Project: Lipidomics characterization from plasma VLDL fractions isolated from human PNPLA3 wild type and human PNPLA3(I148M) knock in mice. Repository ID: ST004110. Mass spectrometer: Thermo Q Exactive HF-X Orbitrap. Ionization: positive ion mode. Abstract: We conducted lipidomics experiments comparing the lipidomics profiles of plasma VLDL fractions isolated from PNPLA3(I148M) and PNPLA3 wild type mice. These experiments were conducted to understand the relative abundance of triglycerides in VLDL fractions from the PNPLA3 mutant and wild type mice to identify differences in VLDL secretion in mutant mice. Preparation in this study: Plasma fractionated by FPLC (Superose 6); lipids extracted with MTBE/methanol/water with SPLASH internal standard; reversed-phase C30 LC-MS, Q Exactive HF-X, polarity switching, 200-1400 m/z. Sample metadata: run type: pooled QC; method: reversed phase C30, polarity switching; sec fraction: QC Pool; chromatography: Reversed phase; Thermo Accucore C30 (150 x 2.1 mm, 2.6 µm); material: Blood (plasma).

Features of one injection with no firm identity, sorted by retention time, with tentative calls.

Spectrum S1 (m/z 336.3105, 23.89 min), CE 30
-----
57.0706 359 (C4H9+)
71.0860 234 (C5H11+)
78.0206 177
81.0704 254 (C6H9+)
85.1016 221 (C6H13+)
89.0600 1000
95.0858 188 (C7H11+)
109.1011 180 (C8H13+)
133.0859 224
151.0963 638 (C6H15O4+ loss of C12H27N)
161.9288 251
211.9523 925
211.9678 619
261.0330 171
300.6910 204
-----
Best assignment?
Tentatively Triethylene Glycol Monododecyl Ether, CCCCCCCCCCCCOCCOCCOCCO or a related isomer (C18H38O4, [M+NH4]+). Likely class: Organooxygen compounds. Confidence 0.57.
Chance of each structure for C18H38O4 [M+NH4]+: 57% Triethylene Glycol Monododecyl Ether, CCCCCCCCCCCCOCCOCCOCCO; 43% something else

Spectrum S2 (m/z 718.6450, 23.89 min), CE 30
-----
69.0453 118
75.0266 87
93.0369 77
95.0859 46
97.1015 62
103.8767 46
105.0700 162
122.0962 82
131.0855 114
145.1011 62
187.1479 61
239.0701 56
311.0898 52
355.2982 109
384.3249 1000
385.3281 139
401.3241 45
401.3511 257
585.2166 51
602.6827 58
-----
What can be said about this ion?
Tentative formulas, best first: C44H84N3O4+, score 0.50. Under C44H84N3O4+: peaks explained: 187.1479 C14H19+, 145.1011 C11H13+, 131.0855 C10H11+, 122.0962 C8H12N+, 105.0700 C8H9+, 97.1015 C7H13+, 95.0859 C7H11+, 69.0453 C3H5N2+.

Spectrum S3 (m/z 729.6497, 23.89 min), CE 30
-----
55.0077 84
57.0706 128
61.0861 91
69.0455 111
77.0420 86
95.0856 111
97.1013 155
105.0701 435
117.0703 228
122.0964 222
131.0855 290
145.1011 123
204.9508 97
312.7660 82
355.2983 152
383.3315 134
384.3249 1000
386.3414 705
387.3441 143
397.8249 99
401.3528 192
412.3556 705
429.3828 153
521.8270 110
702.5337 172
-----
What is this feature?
Tentative formulas, best first: C46H85N2O4+, score 0.75. Under C46H85N2O4+: main product ions: 401.3528 C26H45N2O+, 386.3414 C26H44NO+, 383.3315 C27H43O+, 145.1011 C11H13+, 131.0855 C10H11+, 122.0964 C8H12N+, 117.0703 C9H9+, 105.0701 C8H9+, 97.1013 C7H13+, 95.0856 C7H11+, 69.0455 C3H5N2+, 57.0706 C4H9+.

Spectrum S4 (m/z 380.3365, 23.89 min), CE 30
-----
54.0629 139
71.0859 186 (C5H11+)
89.0601 1000
115.0248 169
133.0858 470
195.1224 352 (C8H19O5+ loss of C12H27N)
215.8881 162
223.9178 146
-----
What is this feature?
Likely 3,6,9,12-Tetraoxatetracosan-1-ol, CCCCCCCCCCCCOCCOCCOCCOCCO or a close isomer (C20H42O5, [M+NH4]+). Likely class: Organooxygen compounds. Confidence 0.80.
Chance of each structure for C20H42O5 [M+NH4]+: 33% 3,6,9,12-Tetraoxatetracosan-1-ol, CCCCCCCCCCCCOCCOCCOCCOCCO; 9% 2-[2-[2-(2-dodecan-2-yloxyethoxy)ethoxy]ethoxy]ethanol, CCCCCCCCCCC(C)OCCOCCOCCOCCO; 6% 2-[2-[2-(2-dodecan-3-yloxyethoxy)ethoxy]ethoxy]ethanol, CCCCCCCCCC(CC)OCCOCCOCCOCCO; 52% something else

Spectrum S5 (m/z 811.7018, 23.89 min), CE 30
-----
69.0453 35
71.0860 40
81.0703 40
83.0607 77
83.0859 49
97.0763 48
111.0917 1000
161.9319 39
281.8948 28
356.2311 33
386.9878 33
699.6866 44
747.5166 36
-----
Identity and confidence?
Low-mass fragments fit 111.0917 C6H11N2+, 83.0607 C4H7N2+.

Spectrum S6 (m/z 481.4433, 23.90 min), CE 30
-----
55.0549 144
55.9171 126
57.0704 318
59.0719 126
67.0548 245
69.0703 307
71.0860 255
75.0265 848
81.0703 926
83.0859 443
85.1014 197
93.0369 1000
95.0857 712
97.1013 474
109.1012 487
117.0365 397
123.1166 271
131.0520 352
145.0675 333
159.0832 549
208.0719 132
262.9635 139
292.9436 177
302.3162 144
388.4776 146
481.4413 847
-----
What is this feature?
Low-mass fragments fit 123.1166 C9H15+, 109.1012 C8H13+, 97.1013 C7H13+, 95.0857 C7H11+, 85.1014 C6H13+, 83.0859 C6H11+, 81.0703 C6H9+, 71.0860 C5H11+, 69.0703 C5H9+, 57.0704 C4H9+. Tentative formulas, best first: C31H61OS+, score 0.42.

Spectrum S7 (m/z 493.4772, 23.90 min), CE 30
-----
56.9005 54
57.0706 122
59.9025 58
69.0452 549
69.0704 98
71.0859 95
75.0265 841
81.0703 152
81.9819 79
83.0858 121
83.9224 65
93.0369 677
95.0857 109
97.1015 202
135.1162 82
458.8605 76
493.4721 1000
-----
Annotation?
Low-mass fragments fit 97.1015 C7H13+, 95.0857 C7H11+, 83.0858 C6H11+, 81.0703 C6H9+, 71.0859 C5H11+, 69.0704 C5H9+, 69.0452 C3H5N2+.

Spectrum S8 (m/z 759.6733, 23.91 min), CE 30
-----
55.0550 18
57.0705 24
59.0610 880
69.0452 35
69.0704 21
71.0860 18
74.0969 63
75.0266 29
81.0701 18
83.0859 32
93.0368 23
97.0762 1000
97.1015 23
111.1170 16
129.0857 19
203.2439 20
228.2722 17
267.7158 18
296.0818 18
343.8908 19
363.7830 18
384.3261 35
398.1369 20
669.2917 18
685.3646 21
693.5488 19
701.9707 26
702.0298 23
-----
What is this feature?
Low-mass fragments fit 97.0762 C5H9N2+, 74.0969 C4H12N+. The spectrum may be mixed.

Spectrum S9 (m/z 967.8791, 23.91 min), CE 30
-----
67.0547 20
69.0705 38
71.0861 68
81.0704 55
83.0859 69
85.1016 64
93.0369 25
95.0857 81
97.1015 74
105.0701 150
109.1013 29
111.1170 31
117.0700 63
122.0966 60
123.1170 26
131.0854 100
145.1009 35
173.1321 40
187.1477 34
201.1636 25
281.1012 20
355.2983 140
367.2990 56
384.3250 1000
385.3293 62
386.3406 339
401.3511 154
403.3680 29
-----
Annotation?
Low-mass fragments fit 131.0854 C10H11+, 122.0966 C8H12N+, 117.0700 C9H9+, 105.0701 C8H9+, 97.1015 C7H13+, 95.0857 C7H11+, 85.1016 C6H13+, 83.0859 C6H11+, 81.0704 C6H9+, 71.0861 C5H11+.

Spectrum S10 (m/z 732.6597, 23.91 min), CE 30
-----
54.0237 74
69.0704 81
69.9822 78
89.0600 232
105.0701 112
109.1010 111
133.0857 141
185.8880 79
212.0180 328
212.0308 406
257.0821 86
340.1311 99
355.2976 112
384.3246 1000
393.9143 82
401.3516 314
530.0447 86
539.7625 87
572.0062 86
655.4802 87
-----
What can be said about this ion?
Low-mass fragments fit 133.0857 C6H13O3+, 109.1010 C8H13+, 105.0701 C8H9+, 89.0600 C4H9O2+, 69.0704 C5H9+. Possible markers: 89.0600 (polyethylene glycol unit).

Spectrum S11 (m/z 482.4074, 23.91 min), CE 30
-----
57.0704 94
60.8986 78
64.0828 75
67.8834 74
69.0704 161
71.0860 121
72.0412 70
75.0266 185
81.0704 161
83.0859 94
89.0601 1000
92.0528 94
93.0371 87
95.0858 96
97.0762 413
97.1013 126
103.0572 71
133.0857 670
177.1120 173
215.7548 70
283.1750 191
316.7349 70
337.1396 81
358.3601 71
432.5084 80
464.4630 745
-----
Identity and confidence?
Low-mass fragments fit 133.0857 C6H13O3+, 97.1013 C7H13+, 97.0762 C5H9N2+, 95.0858 C7H11+, 89.0601 C4H9O2+, 83.0859 C6H11+, 81.0704 C6H9+, 71.0860 C5H11+, 69.0704 C5H9+, 57.0704 C4H9+. Possible markers: 133.0857 (polyethylene glycol unit), 89.0601 (polyethylene glycol unit). The spectrum may be mixed.

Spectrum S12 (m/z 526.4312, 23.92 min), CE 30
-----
57.0705 209 (C4H9+)
75.0265 212
81.0703 123 (C6H9+)
86.0257 116
87.0444 176 (C4H7O2+)
89.0601 1000
97.1015 157 (C7H13+)
133.0856 853
142.1111 121
149.8602 127
177.1117 137
213.7578 273
213.7702 480
264.8296 154
334.8771 130
386.2428 156
-----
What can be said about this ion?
Best ion formula, uncertain: C27H60NO8+. The call may need more than this one scan. Confidence 0.77.
Chance of each structure for C27H56O8 [M+NH4]+: 13% CCCCCCCCCCCCCOCCOCCOCCOCCOCCOCCOCCO; 10% CC(C)CCCCCCCCCCOCCOCCOCCOCCOCCOCCOCCO; 77% something else

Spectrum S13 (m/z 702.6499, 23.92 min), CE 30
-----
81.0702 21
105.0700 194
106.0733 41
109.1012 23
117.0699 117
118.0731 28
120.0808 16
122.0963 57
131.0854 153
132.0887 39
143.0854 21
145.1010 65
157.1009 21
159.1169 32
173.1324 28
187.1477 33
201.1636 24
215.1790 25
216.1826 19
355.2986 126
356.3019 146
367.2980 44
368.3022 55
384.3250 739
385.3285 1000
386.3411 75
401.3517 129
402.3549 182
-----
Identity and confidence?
Low-mass fragments fit 145.1010 C11H13+, 131.0854 C10H11+, 122.0963 C8H12N+, 117.0699 C9H9+, 105.0700 C8H9+. The spectrum may be mixed.

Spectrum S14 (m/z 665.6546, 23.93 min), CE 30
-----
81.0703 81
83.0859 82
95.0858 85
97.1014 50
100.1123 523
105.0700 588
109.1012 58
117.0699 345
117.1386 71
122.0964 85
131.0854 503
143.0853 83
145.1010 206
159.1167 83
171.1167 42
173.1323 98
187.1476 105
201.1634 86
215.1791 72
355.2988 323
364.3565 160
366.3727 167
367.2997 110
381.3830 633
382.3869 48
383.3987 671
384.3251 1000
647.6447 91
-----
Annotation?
C42H85N2O3+; most likely C42H84N2O3 as [M+H]+. No structure assigned.

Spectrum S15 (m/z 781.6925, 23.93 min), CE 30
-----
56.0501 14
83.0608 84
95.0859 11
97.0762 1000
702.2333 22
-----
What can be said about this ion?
Low-mass fragments fit 97.0762 C5H9N2+, 83.0608 C4H7N2+.

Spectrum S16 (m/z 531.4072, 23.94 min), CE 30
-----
57.0705 418 (C4H9+)
69.0453 44
69.0704 118 (C5H9+)
71.0861 383 (C5H11+)
73.0289 258 (C3H5O2+)
83.0859 94 (C6H11+)
85.1015 256 (C6H13+)
95.0857 47 (C7H11+)
97.1015 146 (C7H13+)
105.0006 1000 (C3H5O2S+)
111.1171 86 (C8H15+)
113.1328 43 (C8H17+)
123.0110 66 (C3H7O3S+)
152.9478 35
203.2337 34
211.7795 44
211.7890 315
260.9531 36
300.9242 38
436.5255 48
-----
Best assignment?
Likely CCCCCCCCCCCCOC(=O)CCSCCC(=O)OCCCCCCC(O)CCCCC or a close isomer (C30H58O5S, [M+H]+). Likely class: Carboxylic acids and derivatives. Confidence 0.84.
Chance of each structure for C30H58O5S [M+H]+: 30% Didodecyl 3,3'-sulphinylbispropionate, CCCCCCCCCCCCOC(=O)CC[S+]([O-])CCC(=O)OCCCCCCCCCCCC; 5% CCCCCCCCCCCCOC(=O)CCSCCC(=O)OCCCCCCC(O)CCCCC; 4% CCCCCCCCCCCCOC(=O)CCSCC(O)C(=O)OCCCCCCCCCCCC; 3% CC(C)CCCCCCCCCOC(=O)CC[S+]([O-])CCC(=O)OCCCCCCCCCC(C)C (in silico); 3% CCCCCCCCCCCCOC(=O)CCSCCC(=O)OCCCCCCCCCCCCO (in silico); 55% something else

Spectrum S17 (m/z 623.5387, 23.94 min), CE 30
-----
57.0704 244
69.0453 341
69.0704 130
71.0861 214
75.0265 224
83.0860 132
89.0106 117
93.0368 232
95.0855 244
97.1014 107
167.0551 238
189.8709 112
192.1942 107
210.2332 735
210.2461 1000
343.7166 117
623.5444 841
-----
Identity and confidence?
Low-mass fragments fit 97.1014 C7H13+, 95.0855 C7H11+, 83.0860 C6H11+, 71.0861 C5H11+, 69.0704 C5H9+, 69.0453 C3H5N2+, 57.0704 C4H9+.

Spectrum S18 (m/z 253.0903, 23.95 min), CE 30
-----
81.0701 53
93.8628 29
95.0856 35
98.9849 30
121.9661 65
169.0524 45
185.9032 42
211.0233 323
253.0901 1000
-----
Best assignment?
Low-mass fragments fit 95.0856 C7H11+, 81.0701 C6H9+.

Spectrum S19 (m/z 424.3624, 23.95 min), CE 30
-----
57.0705 124 (C4H9+)
68.9091 111
71.0860 192 (C5H11+)
79.9998 113
81.0702 184 (C6H9+)
85.1111 110
89.0600 1000
95.0738 146
95.0858 165 (C7H11+)
97.1012 158 (C7H13+)
106.1425 128
133.0858 636
239.1486 287 (C10H23O6+ loss of C12H27N)
272.7401 138
292.7879 134
365.0159 123
406.4388 165
-----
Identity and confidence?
Likely Laureth-5, CCCCCCCCCCCCOCCOCCOCCOCCOCCO or a close isomer (C22H46O6, [M+NH4]+). Likely class: Organooxygen compounds. Confidence 0.76.
Chance of each structure for C22H46O6 [M+NH4]+: 17% Laureth-5, CCCCCCCCCCCCOCCOCCOCCOCCOCCO; 17% CCCCCCCCCCC(C)OCCOCCOCCOCCOCCO; 66% something else
